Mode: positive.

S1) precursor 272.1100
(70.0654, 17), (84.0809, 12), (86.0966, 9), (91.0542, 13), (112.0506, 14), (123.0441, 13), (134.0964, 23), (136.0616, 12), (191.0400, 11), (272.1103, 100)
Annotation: Ion formula probably C10H19NNaO6+. This ion alone may not settle the call. (p = 0.51). RT 26 s.
Assigned peaks: 70.0654 C4H8N+ | 84.0809 C5H10N+ | 86.0966 C5H12N+ | 91.0542 C7H7+ | 123.0441 C7H7O2+ | 134.0964 C9H12N+ | 272.1103 C10H19NNaO6+ precursor

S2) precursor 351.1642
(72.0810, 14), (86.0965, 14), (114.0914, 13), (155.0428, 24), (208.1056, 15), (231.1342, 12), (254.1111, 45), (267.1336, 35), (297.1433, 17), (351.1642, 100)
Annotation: Ion C14H24N4NaO5+, likely [M+Na]+ of C14H24N4O5; structure open. This ion alone may not settle the call. (p = 0.84). RT 32 s.
Assigned peaks: 72.0810 C4H10N+ | 86.0965 C5H12N+ | 114.0914 C6H12NO+ | 155.0428 C4H8N2NaO3+ | 208.1056 C8H15N3NaO2+ | 231.1342 C10H19N2O4+ | 254.1111 C9H17N3NaO4+ (C5H7NO lost) | 267.1336 C13H19N2O4+ (CH5N2NaO lost) | 351.1642 C14H24N4NaO5+ precursor

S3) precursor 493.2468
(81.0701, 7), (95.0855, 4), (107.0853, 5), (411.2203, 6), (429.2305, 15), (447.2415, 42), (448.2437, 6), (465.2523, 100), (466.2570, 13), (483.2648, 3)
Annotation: Precursor loses CO to 465.2523, CH2O2 to 447.2415, CH2O2 + H2O to 429.2305. Small ions: 107.0853 C8H11+, 81.0701 C6H9+. Ranked ion formulas (unconfirmed): C23H41O9S+ 0.18; C32H33N2O3+ 0.10. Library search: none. RT 277 s.

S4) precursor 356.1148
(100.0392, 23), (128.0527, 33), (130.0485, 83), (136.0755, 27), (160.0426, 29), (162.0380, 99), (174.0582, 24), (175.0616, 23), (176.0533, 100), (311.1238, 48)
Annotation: Small ions: 136.0755 C8H10NO+, 100.0392 C4H6NO2+. Possible markers: 136.0755 (tyrosine immonium). Formula: undetermined. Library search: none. RT 180 s.

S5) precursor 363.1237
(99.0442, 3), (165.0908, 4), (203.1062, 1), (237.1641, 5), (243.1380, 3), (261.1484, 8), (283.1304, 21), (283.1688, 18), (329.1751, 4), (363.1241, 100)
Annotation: Ion C17H24NaO5S+, likely [M+Na]+ of C17H24O5S; structure open. This ion alone may not settle the call. (p = 0.90). RT 264 s.
Assigned peaks: 99.0442 C5H7O2+ | 165.0908 C10H13O2+ | 203.1062 C13H15O2+ | 261.1484 C16H21O3+ | 283.1304 C16H20NaO3+ (CH4O2S lost) | 363.1241 C17H24NaO5S+ precursor

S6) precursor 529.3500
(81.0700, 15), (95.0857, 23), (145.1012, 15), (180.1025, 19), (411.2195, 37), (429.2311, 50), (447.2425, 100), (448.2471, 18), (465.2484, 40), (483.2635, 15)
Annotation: Small ions: 145.1012 C11H13+, 95.0857 C7H11+, 81.0700 C6H9+. Formula: undetermined. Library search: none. RT 258 s.

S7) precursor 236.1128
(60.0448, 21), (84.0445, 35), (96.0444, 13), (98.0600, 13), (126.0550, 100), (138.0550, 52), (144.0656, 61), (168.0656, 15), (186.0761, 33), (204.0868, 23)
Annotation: [M+H]+ of C9H17NO6; probably Methyl 2-acetamido-2-deoxy-glucopyranoside, COC1OC(CO)C(O)C(O)C1NC(C)=O or a near isomer. (p = 0.84). RT 21 s.
Chance of each structure for C9H17NO6 [M+H]+: Methyl 2-acetamido-2-deoxy-glucopyranoside, COC1OC(CO)C(O)C(O)C1NC(C)=O (0.30) | COC1OC(CO)C(O)C(NC(C)=O)C1O (0.04) | COC1OC(C(O)CO)C(O)C1NC(C)=O (0.03) | something else (0.63)
Assigned peaks: 60.0448 C2H6NO+ | 84.0445 C4H6NO+ | 96.0444 C5H6NO+ | 98.0600 C5H8NO+ | 126.0550 C6H8NO2+ | 138.0550 C7H8NO2+ (C2H10O4 lost) | 144.0656 C6H10NO3+ (C3H8O3 lost) | 168.0656 C8H10NO3+ (CH8O3 lost) | 186.0761 C8H12NO4+ (CH6O2 lost) | 204.0868 C8H14NO5+ (CH4O lost)

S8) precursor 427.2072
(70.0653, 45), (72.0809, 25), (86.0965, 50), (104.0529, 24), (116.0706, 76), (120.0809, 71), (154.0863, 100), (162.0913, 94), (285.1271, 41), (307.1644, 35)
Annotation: Ion formula probably C20H31N2O8+. (p = 0.51). RT 178 s.
Assigned peaks: 70.0653 C4H8N+ | 72.0809 C4H10N+ | 86.0965 C5H12N+ | 116.0706 C5H10NO2+ | 120.0809 C8H10N+ | 154.0863 C8H12NO2+ | 162.0913 C10H12NO+ | 307.1644 C16H23N2O4+

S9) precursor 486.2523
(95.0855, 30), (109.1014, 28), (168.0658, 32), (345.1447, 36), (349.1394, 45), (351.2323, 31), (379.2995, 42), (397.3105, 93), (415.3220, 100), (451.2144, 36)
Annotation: Precursor loses H2O + NH3 to 451.2144. Small ions: 168.0658 C8H10NO3+, 109.1014 C8H13+, 95.0855 C7H11+. Formula: undetermined. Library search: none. RT 218 s.

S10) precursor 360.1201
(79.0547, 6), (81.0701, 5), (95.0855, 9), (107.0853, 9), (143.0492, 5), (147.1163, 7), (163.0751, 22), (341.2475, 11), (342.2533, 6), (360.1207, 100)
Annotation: Ion formula C20H19NNaO4+; adduct and structure open. A better scan would help confirm this. (p = 0.94). RT 292 s.
Chance of each structure for C20H19NO4 [M+Na]+: satigrel, COc1ccc(C(=C(C#N)CCC(=O)O)c2ccc(OC)cc2)cc1 (0.11) | something else (0.89)
Assigned peaks: 79.0547 C6H7+ | 81.0701 C6H9+ | 95.0855 C7H11+ | 107.0853 C8H11+ | 143.0492 C10H7O+ | 147.1163 C11H15+ | 163.0751 C10H11O2+ | 360.1207 C20H19NNaO4+ precursor

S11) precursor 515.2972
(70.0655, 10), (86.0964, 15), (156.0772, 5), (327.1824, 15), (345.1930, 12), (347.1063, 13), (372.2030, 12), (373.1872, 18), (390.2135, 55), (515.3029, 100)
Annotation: Small ions: 86.0964 C5H12N+, 70.0655 C4H8N+. Possible markers: 86.0964 (leucine or isoleucine immonium), 70.0655 (proline immonium). Formula: undetermined. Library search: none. RT 195 s.

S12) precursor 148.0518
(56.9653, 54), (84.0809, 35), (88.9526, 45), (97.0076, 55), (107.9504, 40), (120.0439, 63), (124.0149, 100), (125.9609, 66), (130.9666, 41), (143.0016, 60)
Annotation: Small ions: 84.0809 C5H10N+. Possible markers: 84.0809 (lysine or pipecolate immonium). Formula: undetermined. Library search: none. RT 159 s.

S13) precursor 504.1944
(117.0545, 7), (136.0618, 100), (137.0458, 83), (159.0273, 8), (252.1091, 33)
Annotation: Small ions: 137.0458 C5H5N4O+, 136.0618 C5H6N5+, 117.0545 C5H9O3+. Possible markers: 136.0618 (protonated adenine). Ranked ion formulas (unconfirmed): C19H30N5O11+ 0.21. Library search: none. RT 25 s.

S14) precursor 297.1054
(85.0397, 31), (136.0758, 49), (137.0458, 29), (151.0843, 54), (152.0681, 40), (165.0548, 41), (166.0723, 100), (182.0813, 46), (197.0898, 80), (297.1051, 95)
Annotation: Ion C11H18N2NaO6+, likely [M+Na]+ of C11H18N2O6; structure open. Class: Carboxylic acids and derivatives. A better scan would help confirm this. (p = 0.86). RT 26 s.
Assigned peaks: 85.0397 C3H5N2O+ | 136.0758 C8H10NO+ | 151.0843 C6H12N2NaO+ | 152.0681 C6H11NNaO2+ | 165.0548 C9H9O3+ | 182.0813 C9H12NO3+ | 197.0898 C7H14N2NaO3+ | 297.1051 C11H18N2NaO6+ precursor

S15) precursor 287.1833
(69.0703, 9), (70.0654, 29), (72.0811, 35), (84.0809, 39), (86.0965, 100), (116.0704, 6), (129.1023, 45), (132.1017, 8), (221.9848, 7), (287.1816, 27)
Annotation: Small ions: 129.1023 C6H13N2O+, 86.0965 C5H12N+, 84.0809 C5H10N+, 72.0811 C4H10N+, 70.0654 C4H8N+, 69.0703 C5H9+. Possible markers: 86.0965 (leucine or isoleucine immonium), 84.0809 (lysine or pipecolate immonium), 70.0654 (proline immonium). Formula: undetermined. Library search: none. RT 135 s.

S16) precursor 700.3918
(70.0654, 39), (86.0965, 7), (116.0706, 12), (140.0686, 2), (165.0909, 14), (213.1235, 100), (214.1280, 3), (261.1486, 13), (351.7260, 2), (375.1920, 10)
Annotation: Small ions: 116.0706 C5H10NO2+, 86.0965 C5H12N+, 70.0654 C4H8N+. Possible markers: 70.0654 (proline immonium). Formula: undetermined. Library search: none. RT 252 s.

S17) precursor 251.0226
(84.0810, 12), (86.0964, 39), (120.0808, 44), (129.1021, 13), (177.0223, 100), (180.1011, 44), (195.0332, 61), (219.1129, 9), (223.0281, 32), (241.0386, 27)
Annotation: Precursor loses CO to 223.0281, C2H2O3 to 177.0223. Formula: undetermined. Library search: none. RT 141 s.

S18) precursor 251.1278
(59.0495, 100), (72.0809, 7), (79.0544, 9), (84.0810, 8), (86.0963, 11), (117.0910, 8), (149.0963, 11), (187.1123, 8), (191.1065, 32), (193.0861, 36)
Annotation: Precursor loses C2H4O2 to 191.1065. Small ions: 149.0963 C10H13O+, 117.0910 C6H13O2+, 86.0963 C5H12N+, 84.0810 C5H10N+, 79.0544 C6H7+, 72.0809 C4H10N+, 59.0495 C3H7O+. Formula: undetermined. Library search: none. RT 171 s.

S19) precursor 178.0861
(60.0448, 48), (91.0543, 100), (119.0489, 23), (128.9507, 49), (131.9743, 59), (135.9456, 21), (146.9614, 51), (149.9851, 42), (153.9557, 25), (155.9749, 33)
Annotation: Ion formula C10H12NO2+; adduct and structure open. Much of the strong signal is not assigned to this ion. RT 90 s.

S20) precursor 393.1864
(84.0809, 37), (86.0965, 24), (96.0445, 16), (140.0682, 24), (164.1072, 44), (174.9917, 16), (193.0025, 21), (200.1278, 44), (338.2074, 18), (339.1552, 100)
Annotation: Ion C16H29N2O9+, likely [M+H]+ of C16H28N2O9; structure open. (p = 0.73). RT 26 s.
Assigned peaks: 84.0809 C5H10N+ | 86.0965 C5H12N+ | 96.0445 C5H6NO+ | 164.1072 C10H14NO+ | 200.1278 C10H18NO3+ | 339.1552 C16H23N2O6+ (3 H2O lost)

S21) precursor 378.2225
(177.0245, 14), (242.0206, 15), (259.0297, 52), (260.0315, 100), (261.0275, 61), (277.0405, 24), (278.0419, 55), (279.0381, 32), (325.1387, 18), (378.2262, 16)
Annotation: Formula: undetermined. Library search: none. RT 20 s.

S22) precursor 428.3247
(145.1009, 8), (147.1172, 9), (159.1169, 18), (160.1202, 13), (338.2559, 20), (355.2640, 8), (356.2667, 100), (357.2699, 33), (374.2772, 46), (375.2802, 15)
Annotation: Small ions: 159.1169 C12H15+, 147.1172 C11H15+, 145.1009 C11H13+. Formula: undetermined. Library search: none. RT 282 s.

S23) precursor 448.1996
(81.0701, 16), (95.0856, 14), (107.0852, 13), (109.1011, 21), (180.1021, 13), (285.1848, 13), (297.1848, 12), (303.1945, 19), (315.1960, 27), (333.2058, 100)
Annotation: Small ions: 109.1011 C8H13+, 107.0852 C8H11+, 95.0856 C7H11+, 81.0701 C6H9+. Ranked ion formulas (unconfirmed): C23H31ClN3O4+ 0.21. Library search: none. RT 217 s.

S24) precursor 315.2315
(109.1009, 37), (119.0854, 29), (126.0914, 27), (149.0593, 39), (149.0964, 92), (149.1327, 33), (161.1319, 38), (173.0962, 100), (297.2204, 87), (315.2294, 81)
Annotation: Precursor loses H2O to 297.2204. Small ions: 161.1319 C12H17+, 149.1327 C11H17+, 149.0964 C10H13O+, 119.0854 C9H11+, 109.1009 C8H13+. Formula: undetermined. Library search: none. RT 200 s.

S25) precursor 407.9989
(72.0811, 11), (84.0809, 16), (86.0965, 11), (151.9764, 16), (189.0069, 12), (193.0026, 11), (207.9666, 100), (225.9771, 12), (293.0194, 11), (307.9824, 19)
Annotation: Reads as inorganic or metal-containing ion. (p = 0.80). RT 25 s.

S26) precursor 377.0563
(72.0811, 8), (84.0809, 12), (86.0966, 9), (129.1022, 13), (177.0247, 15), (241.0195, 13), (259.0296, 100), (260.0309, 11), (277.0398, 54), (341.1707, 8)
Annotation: Small ions: 129.1022 C6H13N2O+, 86.0966 C5H12N+, 84.0809 C5H10N+, 72.0811 C4H10N+. Formula: undetermined. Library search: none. RT 24 s.

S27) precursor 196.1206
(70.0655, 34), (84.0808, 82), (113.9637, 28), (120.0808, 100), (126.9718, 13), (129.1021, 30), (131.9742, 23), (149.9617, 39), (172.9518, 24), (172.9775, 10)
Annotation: Small ions: 129.1021 C6H13N2O+, 120.0808 C8H10N+. Possible markers: 120.0808 (phenylalanine immonium). Formula: undetermined. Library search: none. RT 51 s.

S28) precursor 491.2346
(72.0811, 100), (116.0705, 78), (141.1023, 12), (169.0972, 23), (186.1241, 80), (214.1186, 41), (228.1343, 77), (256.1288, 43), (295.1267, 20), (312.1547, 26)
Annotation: Small ions: 169.0972 C8H13N2O2+, 141.1023 C7H13N2O+, 116.0705 C5H10NO2+, 72.0811 C4H10N+. Ranked ion formulas (unconfirmed): C20H35N4O10+ 0.17. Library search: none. RT 61 s.

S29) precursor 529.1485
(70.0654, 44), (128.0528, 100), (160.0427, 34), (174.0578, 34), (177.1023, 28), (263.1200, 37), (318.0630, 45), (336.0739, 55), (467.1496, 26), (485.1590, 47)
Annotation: Precursor loses CO2 to 485.1590. Small ions: 70.0654 C4H8N+. Possible markers: 70.0654 (proline immonium). Ranked ion formulas (unconfirmed): C22H29N2O11S+ 0.18. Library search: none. RT 173 s.

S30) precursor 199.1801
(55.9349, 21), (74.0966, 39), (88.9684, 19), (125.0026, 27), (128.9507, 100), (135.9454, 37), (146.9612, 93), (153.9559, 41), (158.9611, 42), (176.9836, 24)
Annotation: Ion C11H23N2O+, likely [M+H]+ of C11H22N2O; structure open. Much of the strong signal is not assigned to this ion. RT 114 s.

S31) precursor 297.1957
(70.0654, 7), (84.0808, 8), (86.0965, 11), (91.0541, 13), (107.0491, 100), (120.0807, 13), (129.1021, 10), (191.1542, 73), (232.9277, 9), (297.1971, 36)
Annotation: Ion C19H25N2O+, likely [M+H]+ of C19H24N2O; structure open. (p = 0.85). RT 144 s.
Assigned peaks: 70.0654 C4H8N+ | 84.0808 C5H10N+ | 86.0965 C5H12N+ | 91.0541 C7H7+ | 107.0491 C7H7O+ | 120.0807 C8H10N+ | 129.1021 C6H13N2O+ | 191.1542 C12H19N2+ | 297.1971 C19H25N2O+ precursor

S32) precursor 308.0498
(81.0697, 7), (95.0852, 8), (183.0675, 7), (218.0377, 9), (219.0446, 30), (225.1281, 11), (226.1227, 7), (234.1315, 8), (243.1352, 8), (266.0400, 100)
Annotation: Precursor loses C2H2O to 266.0400. Small ions: 95.0852 C7H11+, 81.0697 C6H9+. Ranked ion formulas (unconfirmed): C15H15ClNO2S+ 0.21. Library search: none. RT 270 s.

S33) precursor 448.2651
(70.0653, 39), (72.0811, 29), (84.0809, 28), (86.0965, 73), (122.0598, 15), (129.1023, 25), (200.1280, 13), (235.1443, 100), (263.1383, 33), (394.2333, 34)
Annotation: Precursor loses 3 H2O to 394.2333. Small ions: 129.1023 C6H13N2O+, 122.0598 C7H8NO+, 86.0965 C5H12N+, 84.0809 C5H10N+, 72.0811 C4H10N+, 70.0653 C4H8N+. Possible markers: 86.0965 (leucine or isoleucine immonium), 84.0809 (lysine or pipecolate immonium), 70.0653 (proline immonium). Ranked ion formulas (unconfirmed): C20H38N3O8+ 0.20. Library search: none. RT 165 s.

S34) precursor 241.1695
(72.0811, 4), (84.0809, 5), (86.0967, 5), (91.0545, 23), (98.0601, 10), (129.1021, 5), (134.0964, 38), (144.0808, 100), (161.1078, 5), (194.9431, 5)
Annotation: Ion C16H21N2+, likely [M+H]+ of C16H20N2; structure open. Class: Indoles and derivatives. (p = 0.87). RT 47 s.
Chance of each structure for C16H20N2 [M+H]+: Benzathine, c1ccc(CNCCNCc2ccccc2)cc1 (0.32) | DALT, C=CCN(CC=C)CCc1c[nH]c2ccccc12 (0.03) | something else (0.65)
Assigned peaks: 72.0811 C4H10N+ | 84.0809 C5H10N+ | 86.0967 C5H12N+ | 91.0545 C7H7+ | 134.0964 C9H12N+ | 144.0808 C10H10N+ (C6H11N lost) | 161.1078 C10H13N2+ (C6H8 lost)

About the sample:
Sample origin: Rattus norvegicus
MS platform: maXis
Sample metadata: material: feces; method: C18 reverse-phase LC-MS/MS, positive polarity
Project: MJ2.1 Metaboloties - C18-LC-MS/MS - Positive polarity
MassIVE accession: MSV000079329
